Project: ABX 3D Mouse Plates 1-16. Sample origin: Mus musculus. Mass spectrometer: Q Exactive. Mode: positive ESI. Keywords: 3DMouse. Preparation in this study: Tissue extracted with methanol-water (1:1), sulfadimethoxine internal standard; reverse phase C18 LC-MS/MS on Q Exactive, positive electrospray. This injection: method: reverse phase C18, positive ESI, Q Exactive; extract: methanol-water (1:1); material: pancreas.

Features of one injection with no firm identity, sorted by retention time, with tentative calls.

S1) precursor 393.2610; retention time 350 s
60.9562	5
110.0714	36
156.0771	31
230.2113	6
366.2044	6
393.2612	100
Fragments with one fitting formula: 156.0771 C6H10N3O2+, 110.0714 C5H8N3+. Candidate ion formulas, none certain: C19H33N6O3+ 0.14.

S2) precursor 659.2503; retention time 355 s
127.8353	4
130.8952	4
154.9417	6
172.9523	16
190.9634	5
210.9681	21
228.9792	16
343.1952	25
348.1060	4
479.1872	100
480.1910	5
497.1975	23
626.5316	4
Precursor loses C6H10O5 to 497.1975, C6H12O6 to 479.1872. Candidate ion formulas, none certain: C32H46NaO9P2+ 0.14.

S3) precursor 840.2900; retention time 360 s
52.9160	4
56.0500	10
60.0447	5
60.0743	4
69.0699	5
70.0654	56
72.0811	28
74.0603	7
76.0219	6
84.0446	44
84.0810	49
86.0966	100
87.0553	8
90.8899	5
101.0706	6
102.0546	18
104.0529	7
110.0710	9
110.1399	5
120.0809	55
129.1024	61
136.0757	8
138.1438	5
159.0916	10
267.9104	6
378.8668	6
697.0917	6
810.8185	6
Fragments with one fitting formula: 159.0916 C10H11N2+, 136.0757 C8H10NO+, 129.1024 C6H13N2O+, 120.0809 C8H10N+, 110.0710 C5H8N3+, 102.0546 C4H8NO2+, 101.0706 C4H9N2O+, 87.0553 C3H7N2O+, 86.0966 C5H12N+, 84.0810 C5H10N+, 84.0446 C4H6NO+, 74.0603 C3H8NO+, 72.0811 C4H10N+, 70.0654 C4H8N+, 69.0699 C5H9+, 56.0500 C3H6N+.

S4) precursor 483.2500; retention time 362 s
67.0544	5	C5H7+
81.0700	6	C6H9+
95.0856	4	C7H11+
99.8665	3
146.9817	60	C2H5NaO4P+
152.9286	3
154.9274	3
176.9928	4	C3H7NaO5P+
337.2762	10
483.2488	100	C23H41NaO7P+ precursor
Best ion formula, uncertain: C23H41NaO7P+. Another ion of the same compound would help confirm this.

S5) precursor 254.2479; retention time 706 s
57.0703	7	C4H9+ (C12H23NO lost)
60.0449	21	C2H6NO+ (C14H26 lost)
64.9778	9
69.0703	28	C5H9+ (C11H23NO lost)
79.0679	5
83.0858	29	C6H11+ (C10H21NO lost)
97.1012	9	C7H13+ (C9H19NO lost)
111.1168	9	C8H15+ (C8H17NO lost)
112.0482	6
125.1328	7	C9H17+ (C7H15NO lost)
184.8897	7
185.8895	69
186.8881	12
212.2371	42	C14H30N+ (C2H2O lost)
254.2479	100	C16H32NO+ precursor
The ion is C16H32NO+.
Chance of each structure: N-[(Z)-tetradec-9-enyl]acetamide, CCCCC=CCCCCCCCCNC(C)=O as [M+H]+: 18%; N-(3-hydroxytetradecan-2-yl)acetamide, CCCCCCCCCCCC(O)C(C)NC(C)=O as [M+H-H2O]+: 11%; not listed: 71%

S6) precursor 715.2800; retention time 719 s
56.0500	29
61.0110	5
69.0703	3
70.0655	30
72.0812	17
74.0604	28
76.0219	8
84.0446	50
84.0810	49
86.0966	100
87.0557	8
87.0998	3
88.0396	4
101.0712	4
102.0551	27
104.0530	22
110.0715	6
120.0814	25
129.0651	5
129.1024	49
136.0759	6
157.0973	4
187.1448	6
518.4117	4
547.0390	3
Fragments with one fitting formula: 136.0759 C8H10NO+, 129.1024 C6H13N2O+, 120.0814 C8H10N+, 110.0715 C5H8N3+, 102.0551 C4H8NO2+, 87.0557 C3H7N2O+, 86.0966 C5H12N+, 84.0810 C5H10N+, 84.0446 C4H6NO+, 74.0604 C3H8NO+, 72.0812 C4H10N+, 70.0655 C4H8N+, 56.0500 C3H6N+.

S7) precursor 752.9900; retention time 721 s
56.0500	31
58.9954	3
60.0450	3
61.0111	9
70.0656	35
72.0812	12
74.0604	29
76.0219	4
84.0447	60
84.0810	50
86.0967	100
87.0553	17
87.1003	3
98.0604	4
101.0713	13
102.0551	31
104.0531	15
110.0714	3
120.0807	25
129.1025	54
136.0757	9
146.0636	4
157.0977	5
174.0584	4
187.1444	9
Fragments with one fitting formula: 157.0977 C7H13N2O2+, 136.0757 C8H10NO+, 129.1025 C6H13N2O+, 120.0807 C8H10N+, 102.0551 C4H8NO2+, 101.0713 C4H9N2O+, 87.0553 C3H7N2O+, 86.0967 C5H12N+, 84.0810 C5H10N+, 84.0447 C4H6NO+, 74.0604 C3H8NO+, 72.0812 C4H10N+, 70.0656 C4H8N+, 56.0500 C3H6N+.

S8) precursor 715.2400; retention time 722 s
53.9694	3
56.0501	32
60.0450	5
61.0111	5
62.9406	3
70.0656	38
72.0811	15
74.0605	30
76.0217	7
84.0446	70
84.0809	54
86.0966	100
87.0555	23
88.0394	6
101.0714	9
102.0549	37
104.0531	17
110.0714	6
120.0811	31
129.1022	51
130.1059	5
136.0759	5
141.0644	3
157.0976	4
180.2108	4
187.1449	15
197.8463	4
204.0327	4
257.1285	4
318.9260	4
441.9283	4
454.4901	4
Fragments with one fitting formula: 136.0759 C8H10NO+, 129.1022 C6H13N2O+, 120.0811 C8H10N+, 110.0714 C5H8N3+, 102.0549 C4H8NO2+, 101.0714 C4H9N2O+, 88.0394 C3H6NO2+, 87.0555 C3H7N2O+, 86.0966 C5H12N+, 84.0809 C5H10N+, 84.0446 C4H6NO+, 74.0605 C3H8NO+, 72.0811 C4H10N+, 70.0656 C4H8N+, 60.0450 C2H6NO+, 56.0501 C3H6N+.

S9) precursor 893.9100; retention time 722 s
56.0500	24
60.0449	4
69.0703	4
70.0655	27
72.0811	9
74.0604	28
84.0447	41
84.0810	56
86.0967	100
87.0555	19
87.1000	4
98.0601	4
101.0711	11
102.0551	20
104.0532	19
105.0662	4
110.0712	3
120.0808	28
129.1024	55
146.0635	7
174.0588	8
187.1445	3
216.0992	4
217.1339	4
Fragments with one fitting formula: 129.1024 C6H13N2O+, 120.0808 C8H10N+, 102.0551 C4H8NO2+, 101.0711 C4H9N2O+, 87.0555 C3H7N2O+, 86.0967 C5H12N+, 84.0810 C5H10N+, 84.0447 C4H6NO+, 74.0604 C3H8NO+, 72.0811 C4H10N+, 70.0655 C4H8N+, 56.0500 C3H6N+.

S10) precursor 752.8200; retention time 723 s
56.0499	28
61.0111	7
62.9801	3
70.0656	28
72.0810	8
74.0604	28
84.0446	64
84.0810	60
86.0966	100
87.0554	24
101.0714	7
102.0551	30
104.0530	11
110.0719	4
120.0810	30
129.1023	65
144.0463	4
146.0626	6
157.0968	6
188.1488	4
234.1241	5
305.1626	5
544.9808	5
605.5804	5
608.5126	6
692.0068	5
Fragments with one fitting formula: 129.1023 C6H13N2O+, 120.0810 C8H10N+, 102.0551 C4H8NO2+, 101.0714 C4H9N2O+, 87.0554 C3H7N2O+, 86.0966 C5H12N+, 84.0810 C5H10N+, 84.0446 C4H6NO+, 74.0604 C3H8NO+, 72.0810 C4H10N+, 70.0656 C4H8N+, 56.0499 C3H6N+.

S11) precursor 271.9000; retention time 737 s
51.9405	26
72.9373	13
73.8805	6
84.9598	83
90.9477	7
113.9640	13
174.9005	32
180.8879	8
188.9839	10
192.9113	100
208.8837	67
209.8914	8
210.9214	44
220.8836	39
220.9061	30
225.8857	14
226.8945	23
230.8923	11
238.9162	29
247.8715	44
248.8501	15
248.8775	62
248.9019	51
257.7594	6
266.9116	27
Likely inorganic or metal-containing ion.
